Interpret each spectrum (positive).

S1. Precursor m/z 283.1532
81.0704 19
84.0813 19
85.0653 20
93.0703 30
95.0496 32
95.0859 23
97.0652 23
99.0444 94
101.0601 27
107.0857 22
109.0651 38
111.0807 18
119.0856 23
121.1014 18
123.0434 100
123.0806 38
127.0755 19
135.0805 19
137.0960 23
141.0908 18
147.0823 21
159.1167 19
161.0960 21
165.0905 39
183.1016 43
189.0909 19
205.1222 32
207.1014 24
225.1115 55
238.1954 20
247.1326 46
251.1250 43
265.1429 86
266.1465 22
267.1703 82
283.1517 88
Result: Losses from the precursor: H2O to 265.1429, 2 H2O to 247.1326, C6H10O4 to 137.0960, C6H10O5 to 121.1014. By mass alone: 159.1167 C12H15+, 137.0960 C9H13O+, 135.0805 C9H11O+, 127.0755 C7H11O2+, 123.0806 C8H11O+, 121.1014 C9H13+, 119.0856 C9H11+, 111.0807 C7H11O+, 109.0651 C7H9O+, 107.0857 C8H11+, 101.0601 C5H9O2+, 99.0444 C5H7O2+, 97.0652 C6H9O+, 95.0859 C7H11+, 95.0496 C6H7O+, 93.0703 C7H9+, 85.0653 C5H9O+, 84.0813 C5H10N+, 81.0704 C6H9+. Elutes at 149 s.

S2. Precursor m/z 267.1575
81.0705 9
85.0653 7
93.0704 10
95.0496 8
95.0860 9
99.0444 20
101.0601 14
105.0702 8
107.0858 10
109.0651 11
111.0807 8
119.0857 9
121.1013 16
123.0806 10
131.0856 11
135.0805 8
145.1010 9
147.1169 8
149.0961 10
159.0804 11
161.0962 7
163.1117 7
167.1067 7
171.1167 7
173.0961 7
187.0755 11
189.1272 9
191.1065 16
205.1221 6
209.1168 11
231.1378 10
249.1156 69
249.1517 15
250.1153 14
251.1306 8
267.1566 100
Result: Tentative composition C13H24NaO4+. This ion alone may not settle the call. Elutes at 145 s.
Peak formulas, by exact mass: 267.1566: precursor; 189.1272: C13H17O+ loss of H7NaO3; 171.1167: C13H15+ loss of H9NaO4; 167.1067: C10H15O2+ loss of C3H9NaO2; 163.1117: C11H15O+ loss of C2H9NaO3; 161.0962: C11H13O+ loss of C2H11NaO3; 149.0961: C10H13O+ loss of C3H11NaO3; 147.1169: C11H15+ loss of C2H9NaO4; 145.1010: C11H13+ loss of C2H11NaO4; 135.0805: C9H11O+ loss of C4H13NaO3; 131.0856: C10H11+ loss of C3H13NaO4; 123.0806: C8H11O+ loss of C5H13NaO3; 121.1013: C9H13+ loss of C4H11NaO4; 119.0857: C9H11+ loss of C4H13NaO4; 111.0807: C7H11O+ loss of C6H13NaO3; 109.0651: C7H9O+ loss of C6H15NaO3; 107.0858: C8H11+ loss of C5H13NaO4; 105.0702: C8H9+ loss of C5H15NaO4; 101.0601: C5H9O2+ loss of C8H15NaO2; 99.0444: C5H7O2+ loss of C8H17NaO2; 95.0860: C7H11+ loss of C6H13NaO4; 95.0496: C6H7O+ loss of C7H17NaO3; 93.0704: C7H9+ loss of C6H15NaO4; 85.0653: C5H9O+ loss of C8H15NaO3; 81.0705: C6H9+ loss of C7H15NaO4

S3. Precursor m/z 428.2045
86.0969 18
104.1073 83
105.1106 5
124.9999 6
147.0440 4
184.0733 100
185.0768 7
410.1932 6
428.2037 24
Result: Probably LPC 9:1;O2, C17H34NO9P, as [M+H]+. Elutes at 136 s.
Peak formulas, by exact mass: 428.2037: precursor; 410.1932: C17H33NO8P+ loss of H2O; 184.0733: C5H15NO4P+; 124.9999: C2H6O4P+; 104.1073: C5H14NO+; 86.0969: C5H12N+

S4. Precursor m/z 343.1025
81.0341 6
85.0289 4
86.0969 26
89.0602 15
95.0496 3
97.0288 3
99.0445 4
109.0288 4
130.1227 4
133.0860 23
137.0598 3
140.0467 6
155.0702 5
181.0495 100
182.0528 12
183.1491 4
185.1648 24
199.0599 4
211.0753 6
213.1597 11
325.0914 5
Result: Losses from the precursor: C6H10O5 to 181.0495. By mass alone: 155.0702 C8H11O3+, 133.0860 C6H13O3+, 89.0602 C4H9O2+, 86.0969 C5H12N+, 81.0341 C5H5O+. Elutes at 149 s.

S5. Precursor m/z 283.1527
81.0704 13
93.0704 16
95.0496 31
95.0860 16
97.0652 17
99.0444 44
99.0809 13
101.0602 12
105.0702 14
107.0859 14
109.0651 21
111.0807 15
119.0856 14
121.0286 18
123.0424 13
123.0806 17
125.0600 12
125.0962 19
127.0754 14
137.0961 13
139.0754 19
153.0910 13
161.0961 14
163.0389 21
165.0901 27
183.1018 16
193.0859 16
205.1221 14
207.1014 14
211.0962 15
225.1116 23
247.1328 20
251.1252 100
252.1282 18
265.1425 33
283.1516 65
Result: Losses from the precursor: H2O to 265.1425, 2 H2O to 247.1328, C6H10O4 to 137.0961. By mass alone: 137.0961 C9H13O+, 127.0754 C7H11O2+, 125.0962 C8H13O+, 125.0600 C7H9O2+, 123.0806 C8H11O+, 119.0856 C9H11+, 111.0807 C7H11O+, 109.0651 C7H9O+, 107.0859 C8H11+, 105.0702 C8H9+, 101.0602 C5H9O2+, 99.0809 C6H11O+, 99.0444 C5H7O2+, 97.0652 C6H9O+, 95.0860 C7H11+, 95.0496 C6H7O+, 93.0704 C7H9+, 81.0704 C6H9+. Elutes at 144 s.

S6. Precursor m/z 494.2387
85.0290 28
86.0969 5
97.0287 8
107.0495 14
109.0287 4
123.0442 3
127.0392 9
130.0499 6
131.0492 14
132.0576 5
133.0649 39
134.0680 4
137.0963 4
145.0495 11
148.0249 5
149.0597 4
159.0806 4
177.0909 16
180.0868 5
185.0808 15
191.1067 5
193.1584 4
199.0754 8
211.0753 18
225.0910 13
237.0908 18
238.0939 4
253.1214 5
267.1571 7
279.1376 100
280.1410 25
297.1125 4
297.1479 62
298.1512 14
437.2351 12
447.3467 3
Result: C25H36NO9+; most likely C25H32O9 as [M+NH4]+. No structure assigned. Elutes at 137 s.
Peak formulas, by exact mass: 297.1479: C19H21O3+ loss of C6H15NO6; 237.0908: C16H13O2+; 225.0910: C15H13O2+; 211.0753: C14H11O2+; 199.0754: C13H11O2+; 193.1584: C13H21O+; 191.1067: C12H15O2+; 185.0808: C9H13O4+; 180.0868: C6H14NO5+; 177.0909: C11H13O2+; 149.0597: C9H9O2+; 145.0495: C6H9O4+; 137.0963: C9H13O+; 133.0649: C9H9O+; 131.0492: C9H7O+; 127.0392: C6H7O3+; 107.0495: C7H7O+; 97.0287: C5H5O2+; 85.0290: C4H5O2+

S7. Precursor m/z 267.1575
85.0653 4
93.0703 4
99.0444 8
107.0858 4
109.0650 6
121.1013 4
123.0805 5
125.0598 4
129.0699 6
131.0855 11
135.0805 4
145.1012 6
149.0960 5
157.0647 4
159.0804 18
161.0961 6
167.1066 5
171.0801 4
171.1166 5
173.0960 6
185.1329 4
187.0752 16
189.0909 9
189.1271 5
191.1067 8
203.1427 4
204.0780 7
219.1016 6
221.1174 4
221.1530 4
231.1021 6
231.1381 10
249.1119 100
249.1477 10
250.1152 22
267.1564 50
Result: Losses from the precursor: H2O to 249.1477. By mass alone: 145.1012 C11H13+, 131.0855 C10H11+, 109.0650 C7H9O+, 99.0444 C5H7O2+. Elutes at 139 s.

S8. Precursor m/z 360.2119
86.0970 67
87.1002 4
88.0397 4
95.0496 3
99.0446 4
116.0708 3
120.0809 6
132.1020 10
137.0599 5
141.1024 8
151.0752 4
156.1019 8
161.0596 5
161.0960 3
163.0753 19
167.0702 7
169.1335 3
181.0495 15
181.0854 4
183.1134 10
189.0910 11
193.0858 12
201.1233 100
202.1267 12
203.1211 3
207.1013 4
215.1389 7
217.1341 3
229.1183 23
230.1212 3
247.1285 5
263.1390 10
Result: C16H30N3O6+; most likely C16H29N3O6 as [M+H]+. No structure assigned. Elutes at 139 s.
Candidates for C16H29N3O6 [M+H]+, with the chance of each: 0.14 Asp-Ile-Ile, CCC(C)C(NC(=O)C(NC(=O)C(N)CC(=O)O)C(C)CC)C(=O)O; 0.12 Leu-Asp-Ile, CCC(C)C(NC(=O)C(CC(=O)O)NC(=O)C(N)CC(C)C)C(=O)O; 0.10 Asp-Ile-Leu, CCC(C)C(NC(=O)C(N)CC(=O)O)C(=O)NC(CC(C)C)C(=O)O; 0.09 Leu-Asp-Leu, CC(C)CC(N)C(=O)NC(CC(=O)O)C(=O)NC(CC(C)C)C(=O)O; 0.09 Ile-Asp-Ile, CCC(C)C(N)C(=O)NC(CC(=O)O)C(=O)NC(C(=O)O)C(C)CC; 0.46 none of these
Peak formulas, by exact mass: 263.1390: C14H19N2O3+ loss of C2H11NO3; 247.1285: C10H19N2O5+ loss of C6H11NO; 229.1183: C10H17N2O4+ loss of C6H13NO2; 215.1389: C10H19N2O3+ loss of C6H11NO3; 201.1233: C9H17N2O3+ loss of C7H13NO3; 193.0858: C11H13O3+ loss of C5H17N3O3; 189.0910: C12H13O2+ loss of C4H17N3O4; 183.1134: C9H15N2O2+ loss of C7H15NO4; 181.0495: C9H9O4+ loss of C7H21N3O2; 167.0702: C9H11O3+ loss of C7H19N3O3; 163.0753: C10H11O2+ loss of C6H19N3O4; 161.0596: C10H9O2+ loss of C6H21N3O4; 156.1019: C8H14NO2+; 151.0752: C9H11O2+; 141.1024: C7H13N2O+; 137.0599: C8H9O2+; 132.1020: C6H14NO2+; 120.0809: C8H10N+; 86.0970: C5H12N+

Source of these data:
Listed for the study as a whole: Homo sapiens, environmental samples
Mass spectrometer: Orbitrap (Q-Exactive)
Study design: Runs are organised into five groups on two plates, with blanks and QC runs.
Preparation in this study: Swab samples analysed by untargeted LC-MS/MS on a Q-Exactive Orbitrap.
Run details: material: swab
MassIVE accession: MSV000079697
